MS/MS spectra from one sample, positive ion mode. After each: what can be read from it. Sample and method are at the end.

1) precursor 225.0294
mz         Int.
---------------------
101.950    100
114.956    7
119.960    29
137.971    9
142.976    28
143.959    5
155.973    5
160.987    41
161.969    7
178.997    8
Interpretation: Likely inorganic or metal-containing ion. Estimated probability 0.80. Retention 1677 s.

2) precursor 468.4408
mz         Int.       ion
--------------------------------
55.055     5          C4H7+
57.070     16         C4H9+
62.061     23         C2H8NO+
67.055     5          C5H7+
69.070     5          C5H9+
71.086     8          C5H11+
81.070     10         C6H9+
83.086     8          C6H11+
85.065     12         C5H9O+
85.102     5          C6H13+
89.060     21
90.063     4
95.086     8          C7H11+
97.101     4          C7H13+
102.091    10         C5H12NO+
107.085    7          C8H11+
109.101    12         C8H13+
123.117    11         C9H15+
133.086    10
155.010    4
212.118    4
219.174    33         C15H23O+
252.112    10
311.294    53
312.296    8
313.267    7
328.320    24
368.352    100        C23H46NO2+
369.356    29
468.442    29         C29H58NO3+ (precursor)
Interpretation: C29H58NO3+; most likely C29H57NO3 as [M+H]+. No structure assigned. Estimated probability 0.78. Retention 1680 s.
Possible structures for C29H57NO3 [M+H]+ (probability): 26% CCCCCCCCCCCCCCCCCC(=O)OCCN1C(C)(C)CC(O)CC1(C)C; 74% other

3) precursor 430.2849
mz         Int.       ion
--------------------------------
212.118    65         C13H14N3+
213.121    9
219.174    100        C15H23O+
220.177    17
430.284    5          C28H36N3O+ (precursor)
Interpretation: Tentative composition C28H36N3O+. Estimated probability 0.63. Retention 1680 s.
Possible structures for C28H35N3O [M+H]+ (probability): 13% CC(C)(C)c1cc(CNC(=Nc2ccccc2)Nc2ccccc2)cc(C(C)(C)C)c1O (in silico); 87% other

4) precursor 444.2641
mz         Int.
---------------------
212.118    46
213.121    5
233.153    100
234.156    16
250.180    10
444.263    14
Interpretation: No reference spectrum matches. Formula: undetermined. Retention 1681 s.

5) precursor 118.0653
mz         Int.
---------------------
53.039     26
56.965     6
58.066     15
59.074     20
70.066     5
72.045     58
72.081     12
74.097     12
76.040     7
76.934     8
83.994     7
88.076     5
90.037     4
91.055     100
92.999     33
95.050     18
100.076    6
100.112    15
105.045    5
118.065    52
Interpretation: The ion is C8H8N+. Retention 1682 s.

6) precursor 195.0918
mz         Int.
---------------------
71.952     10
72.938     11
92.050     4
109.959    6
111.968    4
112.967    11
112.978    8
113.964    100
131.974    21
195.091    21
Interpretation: Likely inorganic or metal-containing ion. Estimated probability 0.80. Retention 1683 s.

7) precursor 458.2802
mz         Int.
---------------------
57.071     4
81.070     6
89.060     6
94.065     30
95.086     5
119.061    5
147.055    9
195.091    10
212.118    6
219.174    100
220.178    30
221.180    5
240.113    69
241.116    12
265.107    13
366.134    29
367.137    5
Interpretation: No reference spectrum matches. Formula: undetermined. Low-mass fragments fit 94.065 C6H8N+, 89.060 C4H9O2+, 81.070 C6H9+. Retention 1683 s.

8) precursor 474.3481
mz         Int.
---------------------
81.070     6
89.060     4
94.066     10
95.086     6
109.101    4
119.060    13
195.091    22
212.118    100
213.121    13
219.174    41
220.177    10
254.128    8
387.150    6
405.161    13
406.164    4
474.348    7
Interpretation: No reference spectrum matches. Formula: undetermined. Low-mass fragments fit 119.060 C7H7N2+, 95.086 C7H11+, 94.066 C6H8N+, 81.070 C6H9+. Retention 1683 s.

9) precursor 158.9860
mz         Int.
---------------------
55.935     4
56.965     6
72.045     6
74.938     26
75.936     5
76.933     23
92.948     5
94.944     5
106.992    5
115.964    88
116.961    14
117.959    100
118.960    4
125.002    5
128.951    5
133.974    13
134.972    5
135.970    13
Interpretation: Likely inorganic or metal-containing ion. Estimated probability 0.80. Retention 1684 s.

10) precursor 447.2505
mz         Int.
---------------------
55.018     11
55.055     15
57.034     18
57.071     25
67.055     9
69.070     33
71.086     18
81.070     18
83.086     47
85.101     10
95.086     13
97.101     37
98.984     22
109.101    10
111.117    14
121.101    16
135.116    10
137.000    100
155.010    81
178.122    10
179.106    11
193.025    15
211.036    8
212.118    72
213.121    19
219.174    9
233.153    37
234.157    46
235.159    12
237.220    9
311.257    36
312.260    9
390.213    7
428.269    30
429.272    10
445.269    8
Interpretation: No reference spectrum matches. Formula: undetermined. Low-mass fragments fit 121.101 C9H13+, 111.117 C8H15+, 109.101 C8H13+, 97.101 C7H13+, 95.086 C7H11+, 85.101 C6H13+, 83.086 C6H11+, 81.070 C6H9+, 71.086 C5H11+, 67.055 C5H7+, 55.055 C4H7+. Retention 1686 s.

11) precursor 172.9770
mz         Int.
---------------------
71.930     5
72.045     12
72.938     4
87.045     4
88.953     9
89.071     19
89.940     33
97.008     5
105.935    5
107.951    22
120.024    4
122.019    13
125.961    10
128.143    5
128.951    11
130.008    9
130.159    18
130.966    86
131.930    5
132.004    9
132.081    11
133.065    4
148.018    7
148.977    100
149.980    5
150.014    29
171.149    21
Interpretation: Likely inorganic or metal-containing ion. Estimated probability 0.80. Retention 1686 s.

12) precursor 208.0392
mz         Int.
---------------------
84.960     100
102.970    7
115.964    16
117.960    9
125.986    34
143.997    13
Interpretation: Reads as calcium adduct ion (CaC7H10N3O2+). Estimated probability 0.80. Retention 1686 s.

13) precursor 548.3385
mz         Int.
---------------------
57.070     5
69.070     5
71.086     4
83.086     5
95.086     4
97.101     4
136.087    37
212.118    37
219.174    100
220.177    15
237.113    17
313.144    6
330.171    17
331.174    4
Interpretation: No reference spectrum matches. Formula: undetermined. Low-mass fragments fit 136.087 C7H10N3+, 83.086 C6H11+, 69.070 C5H9+. Retention 1687 s.

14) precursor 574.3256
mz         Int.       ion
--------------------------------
57.071     27         C4H9+
67.055     8          C5H7+
69.070     16         C5H9+
71.086     25         C5H11+
81.070     23         C6H9+
83.086     22         C6H11+
85.102     17         C6H13+
89.060     7          C4H9O2+
95.086     40         C7H11+
97.101     11         C7H13+
107.086    5          C8H11+
109.029    5          C6H5O2+
109.101    23         C8H13+
123.117    10         C9H15+
125.133    4          C9H17+
137.132    8          C10H17+
191.001    4          C6H7O5S+
219.174    18
234.185    7          C15H24NO+
239.236    42
240.239    8
257.246    9
313.273    100
314.276    23
Interpretation: The ion is C25H52NO11S+. Class: Glycerolipids. Estimated probability 0.98. Retention 1688 s.

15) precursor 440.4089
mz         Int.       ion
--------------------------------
57.070     15         C4H9+
62.061     27         C2H8NO+
69.070     5          C5H9+
71.086     9          C5H11+
81.070     14         C6H9+
84.081     6          C5H10N+
85.065     7          C5H9O+
89.060     38
93.070     5          C7H9+
95.086     12         C7H11+
102.092    14         C5H12NO+
109.101    8          C8H13+
123.117    12         C9H15+
133.086    18
151.077    4
161.131    5
173.131    5
188.957    4
212.118    5
219.173    7
230.190    8          C16H24N+
280.758    4
283.263    37         C18H35O2+
284.265    7
300.288    14
340.320    100
341.324    23
440.410    38         C27H54NO3+ (precursor)
Interpretation: C27H54NO3+; most likely C27H53NO3 as [M+H]+. No structure assigned. Estimated probability 0.82. Retention 1688 s.
Possible structures for C27H53NO3 [M+H]+ (probability): 13% CCCCCCCCCCCCCCCC(=O)OCCN1C(C)(C)CC(O)CC1(C)C (in silico); 87% other

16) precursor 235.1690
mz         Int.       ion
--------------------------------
57.071     15         C4H9+
131.001    1
179.106    24         C11H15O2+ loss of C4H8
180.110    3
235.169    100        C15H23O2+ (precursor)
Interpretation: [M+H]+ of C15H22O2; a weak lead is 3,5-Ditert-butyl-4-hydroxybenzaldehyde, CC(C)(C)c1cc(C=O)cc(C(C)(C)C)c1O or something close to it. Estimated probability 0.57. Retention 1688 s.
Possible structures for C15H22O2 [M+H]+ (probability): 43% 3,5-Ditert-butyl-4-hydroxybenzaldehyde, CC(C)(C)c1cc(C=O)cc(C(C)(C)C)c1O; 6% 3,5-Di-tert-butylsalicylaldehyde, CC(C)(C)c1cc(C=O)c(O)c(C(C)(C)C)c1; 51% other

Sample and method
Organism: Nelumbo nucifera
Acquired on: Q Exactive
Study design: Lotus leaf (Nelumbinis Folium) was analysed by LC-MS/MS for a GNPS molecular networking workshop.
Material: leaf
Method: Q Exactive
Project: Workshop molecular network
